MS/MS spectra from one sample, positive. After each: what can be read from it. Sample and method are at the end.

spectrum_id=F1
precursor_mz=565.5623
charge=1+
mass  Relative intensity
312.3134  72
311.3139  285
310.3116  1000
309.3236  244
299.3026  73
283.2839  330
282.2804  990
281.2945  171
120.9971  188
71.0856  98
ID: Tentatively N-[2-(hexadecanoylamino)ethyl]octadecanamide, CCCCCCCCCCCCCCCCCC(=O)NCCNC(=O)CCCCCCCCCCCCCCC or a related isomer (C36H72N2O2, [M+H]+). Estimated probability 0.68. It comes off at 4.8 min.
Peak formulas, by exact mass: 71.0856: C5H11+; 281.2945: C18H37N2+; 282.2804: C18H36NO+; 299.3026: C18H39N2O+; 309.3236: C20H41N2+; 310.3116: C20H40NO+
Chance of each structure for C36H72N2O2 [M+H]+: N-[2-(hexadecanoylamino)ethyl]octadecanamide, CCCCCCCCCCCCCCCCCC(=O)NCCNC(=O)CCCCCCCCCCCCCCC, p=0.68; other, p=0.32

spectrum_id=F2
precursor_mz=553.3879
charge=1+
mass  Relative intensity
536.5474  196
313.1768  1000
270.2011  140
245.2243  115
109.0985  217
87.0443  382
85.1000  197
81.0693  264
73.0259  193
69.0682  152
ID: Ion formula probably C30H58NaO5S+. A better scan would help confirm this. Some main peaks are unassigned, so the spectrum may be mixed. It comes off at 5.0 min.

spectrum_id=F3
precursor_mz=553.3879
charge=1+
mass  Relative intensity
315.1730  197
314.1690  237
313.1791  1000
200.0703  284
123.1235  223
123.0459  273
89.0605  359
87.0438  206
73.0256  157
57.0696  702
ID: Ion formula probably C30H58NaO5S+. A better scan would help confirm this. Estimated probability 0.69. It comes off at 5.0 min.
Peak formulas, by exact mass: 57.0696: C4H9+; 87.0438: C4H7O2+; 123.0459: C4H11O2S+; 313.1791: C15H30NaO3S+
Chance of each structure for C30H58O5S [M+Na]+: Didodecyl 3,3'-sulphinylbispropionate, CCCCCCCCCCCCOC(=O)CC[S+]([O-])CCC(=O)OCCCCCCCCCCCC, p=0.24; other, p=0.76

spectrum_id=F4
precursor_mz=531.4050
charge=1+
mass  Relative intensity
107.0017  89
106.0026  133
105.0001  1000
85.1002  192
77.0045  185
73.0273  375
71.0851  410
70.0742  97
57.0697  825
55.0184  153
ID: Likely CCCCCCCCCCCCOC(=O)CCSCCC(=O)OCCCCCCC(O)CCCCC or a close isomer (C30H58O5S, [M+H]+). Class: Carboxylic acids and derivatives. Estimated probability 0.83. It comes off at 5.0 min.
Peak formulas, by exact mass: 55.0184: C3H3O+; 57.0697: C4H9+; 71.0851: C5H11+; 73.0273: C3H5O2+; 77.0045: C2H5OS+; 85.1002: C6H13+; 105.0001: C3H5O2S+
Chance of each structure for C30H58O5S [M+H]+: Didodecyl 3,3'-sulphinylbispropionate, CCCCCCCCCCCCOC(=O)CC[S+]([O-])CCC(=O)OCCCCCCCCCCCC, p=0.30; CCCCCCCCCCCCOC(=O)CCSCCC(=O)OCCCCCCC(O)CCCCC, p=0.05; CCCCCCCCCCCCOC(=O)CCSCC(O)C(=O)OCCCCCCCCCCCC, p=0.04; CC(C)CCCCCCCCCOC(=O)CC[S+]([O-])CCC(=O)OCCCCCCCCCC(C)C (in silico), p=0.03; CCCCCCCCCCCCOC(=O)CCSCCC(=O)OCCCCCCCCCCCCO (in silico), p=0.03; other, p=0.55

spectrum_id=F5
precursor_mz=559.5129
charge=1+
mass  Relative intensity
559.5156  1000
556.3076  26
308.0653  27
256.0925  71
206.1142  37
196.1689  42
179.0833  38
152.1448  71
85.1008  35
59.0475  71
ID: Composition C34H68N2NaO2+; not identified further. Another ion of the same compound would help confirm this. It comes off at 5.1 min.

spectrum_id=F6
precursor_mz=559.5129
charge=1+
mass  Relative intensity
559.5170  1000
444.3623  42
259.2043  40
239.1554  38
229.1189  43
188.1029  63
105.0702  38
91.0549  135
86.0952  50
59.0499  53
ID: Low-mass fragments fit 105.0702 C8H9+, 91.0549 C7H7+, 86.0952 C5H12N+, 59.0499 C3H7O+. No formula scored well. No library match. It comes off at 5.1 min.

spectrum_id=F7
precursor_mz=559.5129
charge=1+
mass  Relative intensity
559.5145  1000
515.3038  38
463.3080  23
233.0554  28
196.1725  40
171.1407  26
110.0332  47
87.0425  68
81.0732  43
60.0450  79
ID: Low-mass fragments fit 87.0425 C4H7O2+, 60.0450 C2H6NO+. No formula scored well. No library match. It comes off at 5.1 min.

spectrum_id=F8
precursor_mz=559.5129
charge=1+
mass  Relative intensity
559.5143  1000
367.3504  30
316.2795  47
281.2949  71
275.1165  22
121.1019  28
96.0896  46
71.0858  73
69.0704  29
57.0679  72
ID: Composition C34H68N2NaO2+; not identified further. Another ion of the same compound would help confirm this. It comes off at 5.1 min.

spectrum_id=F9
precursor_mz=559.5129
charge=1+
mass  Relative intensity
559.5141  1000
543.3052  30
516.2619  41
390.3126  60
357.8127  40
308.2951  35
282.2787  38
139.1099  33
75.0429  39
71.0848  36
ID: Composition C34H68N2NaO2+; not identified further. Another ion of the same compound would help confirm this. It comes off at 5.1 min.

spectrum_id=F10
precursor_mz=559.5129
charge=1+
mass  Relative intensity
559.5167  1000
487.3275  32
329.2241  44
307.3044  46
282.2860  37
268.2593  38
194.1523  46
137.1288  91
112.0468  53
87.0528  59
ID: Composition C34H68N2NaO2+; not identified further. Another ion of the same compound would help confirm this. It comes off at 5.2 min.

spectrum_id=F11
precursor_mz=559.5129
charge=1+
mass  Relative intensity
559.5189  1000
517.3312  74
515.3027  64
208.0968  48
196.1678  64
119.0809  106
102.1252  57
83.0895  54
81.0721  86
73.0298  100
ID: Low-mass fragments fit 73.0298 C3H5O2+. No formula scored well. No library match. It comes off at 5.2 min.

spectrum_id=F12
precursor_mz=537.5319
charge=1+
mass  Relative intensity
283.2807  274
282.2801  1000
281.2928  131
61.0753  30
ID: Tentatively N-[2-(hexadecanoylamino)ethyl]hexadecanamide, CCCCCCCCCCCCCCCC(=O)NCCNC(=O)CCCCCCCCCCCCCCC or a related isomer (C34H68N2O2, [M+H]+). Estimated probability 0.51. It comes off at 5.2 min.
Peak formulas, by exact mass: 281.2928: C18H37N2+; 282.2801: C18H36NO+
Chance of each structure for C34H68N2O2 [M+H]+: N-[2-(hexadecanoylamino)ethyl]hexadecanamide, CCCCCCCCCCCCCCCC(=O)NCCNC(=O)CCCCCCCCCCCCCCC, p=0.51; other, p=0.49

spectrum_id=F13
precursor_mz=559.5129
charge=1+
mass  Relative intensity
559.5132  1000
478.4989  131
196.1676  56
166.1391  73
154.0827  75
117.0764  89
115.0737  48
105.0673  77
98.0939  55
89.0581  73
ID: Low-mass fragments fit 89.0581 C4H9O2+. No formula scored well. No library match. It comes off at 5.2 min.

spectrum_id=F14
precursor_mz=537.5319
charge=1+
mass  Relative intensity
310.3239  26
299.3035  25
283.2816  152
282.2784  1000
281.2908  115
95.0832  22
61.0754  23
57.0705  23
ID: Tentatively N-[2-(hexadecanoylamino)ethyl]hexadecanamide, CCCCCCCCCCCCCCCC(=O)NCCNC(=O)CCCCCCCCCCCCCCC or a related isomer (C34H68N2O2, [M+H]+). Class: Fatty Acyls. Estimated probability 0.66. It comes off at 5.2 min.
Peak formulas, by exact mass: 282.2784: C18H36NO+
Chance of each structure for C34H68N2O2 [M+H]+: N-[2-(hexadecanoylamino)ethyl]hexadecanamide, CCCCCCCCCCCCCCCC(=O)NCCNC(=O)CCCCCCCCCCCCCCC, p=0.66; other, p=0.34

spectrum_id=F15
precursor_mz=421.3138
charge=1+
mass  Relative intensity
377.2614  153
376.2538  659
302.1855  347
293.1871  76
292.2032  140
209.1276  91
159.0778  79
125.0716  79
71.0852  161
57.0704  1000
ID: Low-mass fragments fit 71.0852 C5H11+, 57.0704 C4H9+. No formula scored well. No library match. It comes off at 5.2 min.

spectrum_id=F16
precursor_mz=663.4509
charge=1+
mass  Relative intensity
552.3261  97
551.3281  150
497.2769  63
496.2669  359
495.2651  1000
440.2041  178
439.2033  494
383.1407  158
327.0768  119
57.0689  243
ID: Low-mass fragments fit 57.0689 C4H9+. Tentative formulas, best first: C35H69O7P2+ (87% of fragment height). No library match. It comes off at 5.3 min.

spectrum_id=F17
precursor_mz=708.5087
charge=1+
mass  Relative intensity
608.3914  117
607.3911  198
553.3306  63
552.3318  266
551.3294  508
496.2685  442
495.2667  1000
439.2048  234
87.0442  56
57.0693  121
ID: Low-mass fragments fit 87.0442 C4H7O2+, 57.0693 C4H9+. No formula scored well. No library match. It comes off at 5.3 min.

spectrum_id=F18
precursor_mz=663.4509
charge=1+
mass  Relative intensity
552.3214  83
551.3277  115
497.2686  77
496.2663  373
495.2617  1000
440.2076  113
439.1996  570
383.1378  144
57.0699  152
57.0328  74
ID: Low-mass fragments fit 57.0699 C4H9+, 57.0328 C3H5O+. No formula scored well. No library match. It comes off at 5.3 min.

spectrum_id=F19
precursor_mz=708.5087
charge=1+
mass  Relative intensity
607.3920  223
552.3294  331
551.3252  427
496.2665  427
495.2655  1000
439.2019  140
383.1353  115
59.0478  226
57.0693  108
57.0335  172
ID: Low-mass fragments fit 59.0478 C3H7O+, 57.0693 C4H9+, 57.0335 C3H5O+. No formula scored well. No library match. It comes off at 5.3 min.

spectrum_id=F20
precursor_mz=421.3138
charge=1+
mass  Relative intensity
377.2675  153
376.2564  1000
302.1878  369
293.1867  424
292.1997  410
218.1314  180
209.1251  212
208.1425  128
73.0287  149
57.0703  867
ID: Losses from the precursor: C2H7N to 376.2564. Low-mass fragments fit 73.0287 C3H5O2+, 57.0703 C4H9+. No formula scored well. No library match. It comes off at 5.4 min.

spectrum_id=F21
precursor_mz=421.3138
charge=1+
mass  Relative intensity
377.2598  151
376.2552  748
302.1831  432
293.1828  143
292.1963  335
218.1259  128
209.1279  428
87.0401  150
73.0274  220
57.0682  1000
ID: Losses from the precursor: C2H7N to 376.2552. Low-mass fragments fit 73.0274 C3H5O2+. No formula scored well. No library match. It comes off at 5.4 min.

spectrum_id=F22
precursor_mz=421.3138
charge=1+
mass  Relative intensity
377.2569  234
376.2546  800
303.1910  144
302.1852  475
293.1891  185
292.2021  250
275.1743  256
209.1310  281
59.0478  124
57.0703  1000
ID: Losses from the precursor: C2H7N to 376.2546. Low-mass fragments fit 59.0478 C3H7O+, 57.0703 C4H9+. No formula scored well. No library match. It comes off at 5.4 min.

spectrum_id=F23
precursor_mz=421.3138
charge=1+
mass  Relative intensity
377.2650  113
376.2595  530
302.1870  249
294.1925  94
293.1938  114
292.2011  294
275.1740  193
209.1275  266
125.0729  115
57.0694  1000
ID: Ion formula probably C23H41N4O3+. Estimated probability 0.67. It comes off at 5.4 min.
Peak formulas, by exact mass: 57.0694: C4H9+; 209.1275: C11H17N2O2+; 275.1740: C16H23N2O2+; 292.2011: C16H26N3O2+; 376.2595: C21H34N3O3+

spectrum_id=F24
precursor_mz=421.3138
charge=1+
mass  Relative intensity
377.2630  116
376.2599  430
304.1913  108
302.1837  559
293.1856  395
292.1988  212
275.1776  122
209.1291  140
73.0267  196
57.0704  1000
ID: Low-mass fragments fit 57.0704 C4H9+. No formula scored well. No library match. It comes off at 5.5 min.

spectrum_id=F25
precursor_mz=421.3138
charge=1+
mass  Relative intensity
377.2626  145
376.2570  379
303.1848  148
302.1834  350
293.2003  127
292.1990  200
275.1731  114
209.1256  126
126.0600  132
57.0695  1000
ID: Losses from the precursor: C2H7N to 376.2570. Low-mass fragments fit 57.0695 C4H9+. No formula scored well. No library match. It comes off at 5.5 min.

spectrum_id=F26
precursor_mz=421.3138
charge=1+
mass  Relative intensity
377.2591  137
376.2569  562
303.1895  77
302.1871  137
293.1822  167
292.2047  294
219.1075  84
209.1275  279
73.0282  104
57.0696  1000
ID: Losses from the precursor: C2H7N to 376.2569. Low-mass fragments fit 73.0282 C3H5O2+, 57.0696 C4H9+. No formula scored well. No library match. It comes off at 5.5 min.

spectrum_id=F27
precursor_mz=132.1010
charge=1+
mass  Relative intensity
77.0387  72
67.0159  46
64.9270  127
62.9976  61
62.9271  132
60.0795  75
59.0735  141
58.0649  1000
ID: Tentatively Beta-alanine betaine, C[N+](C)(C)CCC(=O)[O-] or a related isomer (C6H13NO2, [M+H]+). Class: Organonitrogen compounds. Estimated probability 0.70. It comes off at 5.5 min.
Peak formulas, by exact mass: 58.0649: C3H8N+; 60.0795: C3H10N+
Chance of each structure for C6H13NO2 [M+H]+: Beta-alanine betaine, C[N+](C)(C)CCC(=O)[O-], p=0.70; other, p=0.30

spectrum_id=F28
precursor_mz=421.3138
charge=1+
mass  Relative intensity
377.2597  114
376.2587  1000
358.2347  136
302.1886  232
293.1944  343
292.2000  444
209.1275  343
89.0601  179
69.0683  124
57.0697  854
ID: Losses from the precursor: C2H7N to 376.2587. Low-mass fragments fit 89.0601 C4H9O2+, 57.0697 C4H9+. No formula scored well. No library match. It comes off at 5.5 min.

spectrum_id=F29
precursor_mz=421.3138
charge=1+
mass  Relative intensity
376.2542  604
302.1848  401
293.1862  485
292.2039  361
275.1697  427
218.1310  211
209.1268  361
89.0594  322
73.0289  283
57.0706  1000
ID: Losses from the precursor: C2H7N to 376.2542. Low-mass fragments fit 89.0594 C4H9O2+, 73.0289 C3H5O2+, 57.0706 C4H9+. No formula scored well. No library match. It comes off at 5.5 min.

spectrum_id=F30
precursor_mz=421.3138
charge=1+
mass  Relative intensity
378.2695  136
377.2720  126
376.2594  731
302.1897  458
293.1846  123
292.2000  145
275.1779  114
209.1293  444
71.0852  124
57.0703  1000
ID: Losses from the precursor: C2H7N to 376.2594. Low-mass fragments fit 71.0852 C5H11+, 57.0703 C4H9+. No formula scored well. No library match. It comes off at 5.6 min.

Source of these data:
Species named by the depositors: Marine sponges, algae and tunicates
Study design: The study prioritised one sponge extract containing a new alkaloid family.
Preparation in this study: Ethanol extracts partitioned with n-BuOH, analysed by UPLC-QTOF-MS/MS (Agilent 6545); pure compounds run as authentic standards.
Sample metadata: extract: n-BuOH partition of EtOH extract; method: UPLC-QTOF MS/MS, Agilent 6545; material: marine sponge n-BuOH extract
Study: Marine Specimens Lab
Accession: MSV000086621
